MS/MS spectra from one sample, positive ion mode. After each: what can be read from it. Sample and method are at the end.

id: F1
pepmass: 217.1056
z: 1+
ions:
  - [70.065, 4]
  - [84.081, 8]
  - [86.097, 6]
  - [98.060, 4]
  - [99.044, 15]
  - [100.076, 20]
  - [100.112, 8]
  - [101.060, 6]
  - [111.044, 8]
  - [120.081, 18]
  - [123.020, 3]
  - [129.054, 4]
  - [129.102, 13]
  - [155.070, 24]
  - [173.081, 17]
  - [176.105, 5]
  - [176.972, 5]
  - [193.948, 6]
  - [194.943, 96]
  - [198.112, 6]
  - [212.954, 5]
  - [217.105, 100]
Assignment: Low-mass fragments fit 120.081 C8H10N+, 101.060 C5H9O2+, 100.076 C5H10NO+, 86.097 C5H12N+, 84.081 C5H10N+. Commonly read as 120.081 (phenylalanine immonium), though other structures fit. No formula scored well. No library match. Retention 1.2 min.

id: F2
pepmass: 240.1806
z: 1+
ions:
  - [55.055, 7, "C4H7+ (C6H19NO5 lost)"]
  - [59.049, 11, "C3H7O+ (C7H19NO4 lost)"]
  - [70.065, 10]
  - [84.081, 43]
  - [86.097, 10]
  - [89.060, 75, "C4H9O2+ (C6H17NO3 lost)"]
  - [95.085, 7, "C7H11+ (C3H15NO5 lost)"]
  - [101.060, 25, "C5H9O2+ (C5H17NO3 lost)"]
  - [115.023, 6]
  - [117.055, 100, "C5H9O3+ (C5H17NO2 lost)"]
  - [120.079, 9]
  - [129.102, 10]
  - [133.086, 33]
  - [136.076, 9]
  - [140.070, 59]
  - [141.958, 6]
  - [188.925, 7]
  - [194.943, 64]
  - [195.123, 52, "C8H19O5+ (C2H7N lost)"]
  - [217.960, 57]
  - [223.115, 10]
  - [234.103, 7]
Assignment: Ion formula probably C10H26NO5+. A better scan would help confirm this. Retention 1.2 min.

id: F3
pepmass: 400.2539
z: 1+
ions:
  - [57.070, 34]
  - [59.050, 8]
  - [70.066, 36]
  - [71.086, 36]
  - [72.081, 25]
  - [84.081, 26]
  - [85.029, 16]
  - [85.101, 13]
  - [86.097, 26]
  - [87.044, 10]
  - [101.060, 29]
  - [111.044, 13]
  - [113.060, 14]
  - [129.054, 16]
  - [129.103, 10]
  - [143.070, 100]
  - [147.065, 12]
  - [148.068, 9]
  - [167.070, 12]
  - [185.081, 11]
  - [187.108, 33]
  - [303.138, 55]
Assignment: Low-mass fragments fit 143.070 C7H11O3+, 129.103 C6H13N2O+, 113.060 C6H9O2+, 101.060 C5H9O2+, 87.044 C4H7O2+, 86.097 C5H12N+, 85.101 C6H13+, 85.029 C4H5O2+, 84.081 C5H10N+, 72.081 C4H10N+, 71.086 C5H11+, 70.066 C4H8N+, 59.050 C3H7O+, 57.070 C4H9+. Commonly read as 86.097 (leucine or isoleucine immonium), 84.081 (lysine or pipecolate immonium), 70.066 (proline immonium), though other structures fit. No formula scored well. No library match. Retention 1.2 min.

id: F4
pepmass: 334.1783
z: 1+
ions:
  - [56.050, 6, "C3H6N+"]
  - [70.065, 25, "C4H8N+"]
  - [72.081, 12, "C4H10N+"]
  - [74.060, 6, "C3H8NO+"]
  - [84.081, 33, "C5H10N+"]
  - [86.097, 64, "C5H12N+"]
  - [104.053, 26, "C4H10NS+"]
  - [110.860, 5]
  - [120.081, 7, "C8H10N+"]
  - [129.102, 41, "C6H13N2O+"]
  - [136.075, 5, "C8H10NO+ (C6H18N2O3S lost)"]
  - [143.118, 8, "C7H15N2O+ (C7H13NO3S lost)"]
  - [172.116, 38, "C9H18NS+ (C5H10N2O4 lost)"]
  - [203.139, 8, "C9H19N2O3+ (C5H9NOS lost)"]
  - [217.137, 100, "C10H21N2OS+ (C4H7NO3 lost)"]
  - [245.131, 22, "C11H21N2O2S+ (C3H7NO2 lost)"]
Assignment: [M+H]+ of C14H27N3O4S; a weak lead is Met-Leu-Ala, CSCCC(N)C(=O)NC(CC(C)C)C(=O)NC(C)C(=O)O or something close to it. Retention 1.2 min.
Candidates for C14H27N3O4S [M+H]+, with the chance of each: Met-Leu-Ala, CSCCC(N)C(=O)NC(CC(C)C)C(=O)NC(C)C(=O)O: 0.13; Met-Ile-Ala, CCC(C)C(NC(=O)C(N)CCSC)C(=O)NC(C)C(=O)O: 0.09; something else: 0.78

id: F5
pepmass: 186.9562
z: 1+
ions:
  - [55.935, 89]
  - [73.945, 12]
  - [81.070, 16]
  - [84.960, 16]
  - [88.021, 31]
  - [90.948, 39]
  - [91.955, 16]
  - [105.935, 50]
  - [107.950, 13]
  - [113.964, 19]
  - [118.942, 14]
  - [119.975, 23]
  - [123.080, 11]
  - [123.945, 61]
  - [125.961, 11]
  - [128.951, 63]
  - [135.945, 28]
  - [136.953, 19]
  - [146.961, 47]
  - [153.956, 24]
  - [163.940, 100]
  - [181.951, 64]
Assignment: Reads as inorganic or metal-containing ion. Retention 1.3 min.

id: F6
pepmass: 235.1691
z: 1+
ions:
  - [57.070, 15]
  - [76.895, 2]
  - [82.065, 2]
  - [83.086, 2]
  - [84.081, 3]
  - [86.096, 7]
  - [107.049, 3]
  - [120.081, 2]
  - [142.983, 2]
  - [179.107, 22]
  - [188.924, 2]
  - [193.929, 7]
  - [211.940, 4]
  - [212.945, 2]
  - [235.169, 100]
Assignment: Losses from the precursor: C4H8 to 179.107. Low-mass fragments fit 107.049 C7H7O+, 86.096 C5H12N+, 84.081 C5H10N+, 83.086 C6H11+, 57.070 C4H9+. Commonly read as 86.096 (leucine or isoleucine immonium), though other structures fit. No formula scored well. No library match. Retention 1.3 min.

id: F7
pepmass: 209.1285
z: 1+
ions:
  - [59.050, 13, "C3H7O+ (C8H10N2O lost)"]
  - [70.066, 3, "C4H8N+ (C7H9NO2 lost)"]
  - [84.081, 15, "C5H10N+ (C6H7NO2 lost)"]
  - [84.960, 30]
  - [86.096, 4, "C5H12N+ (C6H5NO2 lost)"]
  - [96.045, 24, "C5H6NO+ (C6H11NO lost)"]
  - [102.970, 5]
  - [109.076, 8, "C6H9N2+ (C5H8O2 lost)"]
  - [143.997, 16]
  - [147.093, 4]
  - [149.060, 36, "C9H9O2+ (C2H8N2 lost)"]
  - [163.076, 4, "C10H11O2+ (CH6N2 lost)"]
  - [164.107, 3, "C10H14NO+ (CH3NO lost)"]
  - [167.977, 15]
  - [181.097, 5, "C9H13N2O2+ (C2H4 lost)"]
  - [184.970, 5]
  - [185.971, 5]
  - [185.988, 14]
  - [186.966, 7]
  - [203.939, 5]
  - [209.129, 100, "C11H17N2O2+ precursor"]
Assignment: The ion is C11H17N2O2+. A better scan would help confirm this. Retention 1.3 min.

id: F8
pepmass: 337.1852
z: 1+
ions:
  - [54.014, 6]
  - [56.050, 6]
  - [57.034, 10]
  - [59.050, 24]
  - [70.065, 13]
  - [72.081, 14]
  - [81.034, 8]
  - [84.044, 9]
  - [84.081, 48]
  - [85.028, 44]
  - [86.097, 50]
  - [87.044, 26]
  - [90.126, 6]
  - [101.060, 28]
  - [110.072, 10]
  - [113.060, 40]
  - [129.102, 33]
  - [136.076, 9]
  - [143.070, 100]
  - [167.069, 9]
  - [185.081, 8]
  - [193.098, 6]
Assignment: Low-mass fragments fit 136.076 C8H10NO+, 129.102 C6H13N2O+, 113.060 C6H9O2+, 101.060 C5H9O2+, 87.044 C4H7O2+, 86.097 C5H12N+, 85.028 C4H5O2+, 84.081 C5H10N+, 84.044 C4H6NO+, 81.034 C5H5O+, 72.081 C4H10N+, 70.065 C4H8N+, 59.050 C3H7O+, 57.034 C3H5O+, 56.050 C3H6N+. Commonly read as 86.097 (leucine or isoleucine immonium), 84.081 (lysine or pipecolate immonium), though other structures fit. No formula scored well. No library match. Retention 1.3 min.

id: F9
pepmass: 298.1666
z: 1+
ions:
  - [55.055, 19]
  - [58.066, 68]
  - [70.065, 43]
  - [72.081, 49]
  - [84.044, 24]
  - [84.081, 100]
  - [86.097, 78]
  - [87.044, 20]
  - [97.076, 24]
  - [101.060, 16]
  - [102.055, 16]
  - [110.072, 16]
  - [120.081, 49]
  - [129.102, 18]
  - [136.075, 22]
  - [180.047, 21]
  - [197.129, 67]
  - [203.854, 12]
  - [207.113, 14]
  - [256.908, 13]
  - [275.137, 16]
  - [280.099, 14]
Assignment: Low-mass fragments fit 120.081 C8H10N+, 102.055 C4H8NO2+, 101.060 C5H9O2+, 97.076 C5H9N2+, 87.044 C4H7O2+, 86.097 C5H12N+, 84.081 C5H10N+, 84.044 C4H6NO+, 72.081 C4H10N+, 70.065 C4H8N+, 58.066 C3H8N+, 55.055 C4H7+. Commonly read as 120.081 (phenylalanine immonium), 86.097 (leucine or isoleucine immonium), 84.081 (lysine or pipecolate immonium), though other structures fit. No formula scored well. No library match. Retention 1.3 min.

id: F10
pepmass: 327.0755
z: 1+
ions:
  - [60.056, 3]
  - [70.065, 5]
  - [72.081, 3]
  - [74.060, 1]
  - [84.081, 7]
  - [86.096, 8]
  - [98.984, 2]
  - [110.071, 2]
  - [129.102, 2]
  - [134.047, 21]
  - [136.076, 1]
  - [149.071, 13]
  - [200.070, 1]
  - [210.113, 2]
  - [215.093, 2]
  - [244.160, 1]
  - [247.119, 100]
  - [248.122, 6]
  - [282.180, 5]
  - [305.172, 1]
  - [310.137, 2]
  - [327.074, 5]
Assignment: Losses from the precursor: SO3 to 247.119. Ranked ion formulas (unconfirmed): C12H15N4O5S+ (76% of fragment height). The first would be C12H14N4O5S as [M+H]+. Under C12H15N4O5S+: peaks explained: 247.119 C12H15N4O2+, 149.071 C8H9N2O+, 84.081 C5H10N+, 70.065 C4H8N+. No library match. Retention 1.3 min.

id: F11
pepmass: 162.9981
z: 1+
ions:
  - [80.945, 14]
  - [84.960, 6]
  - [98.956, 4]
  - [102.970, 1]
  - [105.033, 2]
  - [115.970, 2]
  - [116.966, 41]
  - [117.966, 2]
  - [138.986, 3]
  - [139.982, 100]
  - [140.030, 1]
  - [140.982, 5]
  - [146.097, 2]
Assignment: Reads as inorganic or metal-containing ion. Retention 1.4 min.

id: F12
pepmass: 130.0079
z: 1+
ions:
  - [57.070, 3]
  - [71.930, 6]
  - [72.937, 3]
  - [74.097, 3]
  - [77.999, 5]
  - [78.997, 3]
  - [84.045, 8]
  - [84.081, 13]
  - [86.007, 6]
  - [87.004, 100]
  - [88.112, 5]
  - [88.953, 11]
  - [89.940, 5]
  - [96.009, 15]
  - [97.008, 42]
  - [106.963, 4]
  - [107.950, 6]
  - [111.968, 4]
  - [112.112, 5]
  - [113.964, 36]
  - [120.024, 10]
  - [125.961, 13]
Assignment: No formula scored well. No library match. Retention 1.4 min.

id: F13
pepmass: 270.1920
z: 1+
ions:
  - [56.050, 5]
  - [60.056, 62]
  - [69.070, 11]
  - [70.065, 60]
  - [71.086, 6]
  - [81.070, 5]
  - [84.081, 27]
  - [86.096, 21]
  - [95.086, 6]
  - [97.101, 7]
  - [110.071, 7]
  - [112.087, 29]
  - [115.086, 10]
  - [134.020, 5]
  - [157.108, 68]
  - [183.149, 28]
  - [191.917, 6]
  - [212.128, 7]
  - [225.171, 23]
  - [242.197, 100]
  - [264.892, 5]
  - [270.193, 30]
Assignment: Losses from the precursor: CO to 242.197, CH3NO to 225.171. Low-mass fragments fit 157.108 C6H13N4O+, 115.086 C5H11N2O+, 112.087 C5H10N3+, 110.071 C5H8N3+, 97.101 C7H13+, 70.065 C4H8N+, 69.070 C5H9+, 56.050 C3H6N+. Commonly read as 70.065 (proline immonium), though other structures fit. Ranked ion formulas (unconfirmed): C12H24N5O2+ (89% of fragment height). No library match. Retention 1.4 min.

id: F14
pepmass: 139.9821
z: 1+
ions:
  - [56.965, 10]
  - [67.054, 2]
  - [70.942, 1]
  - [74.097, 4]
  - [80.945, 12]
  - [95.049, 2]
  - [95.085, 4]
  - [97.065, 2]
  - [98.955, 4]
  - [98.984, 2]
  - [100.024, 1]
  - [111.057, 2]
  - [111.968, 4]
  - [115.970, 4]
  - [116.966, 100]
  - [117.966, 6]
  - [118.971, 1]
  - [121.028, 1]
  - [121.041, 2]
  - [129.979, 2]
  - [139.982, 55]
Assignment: Reads as inorganic or metal-containing ion. A better scan would help confirm this. Retention 1.4 min.

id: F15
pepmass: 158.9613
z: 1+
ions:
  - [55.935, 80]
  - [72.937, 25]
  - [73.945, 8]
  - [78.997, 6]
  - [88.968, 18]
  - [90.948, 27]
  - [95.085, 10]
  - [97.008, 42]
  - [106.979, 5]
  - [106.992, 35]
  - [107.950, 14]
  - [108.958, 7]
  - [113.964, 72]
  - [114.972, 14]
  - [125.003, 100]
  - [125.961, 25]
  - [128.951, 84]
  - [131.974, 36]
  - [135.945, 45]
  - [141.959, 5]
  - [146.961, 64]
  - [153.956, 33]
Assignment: Reads as inorganic or metal-containing ion. Retention 1.4 min.

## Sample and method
Sample origin: Homo sapiens
MS platform: Q Exactive
Sample metadata: treatment: stored in buffer; method: C18 RP UHPLC positive, Q Exactive; material: stool
Study: Neurogerm Core buffer-stored samples.
Keywords: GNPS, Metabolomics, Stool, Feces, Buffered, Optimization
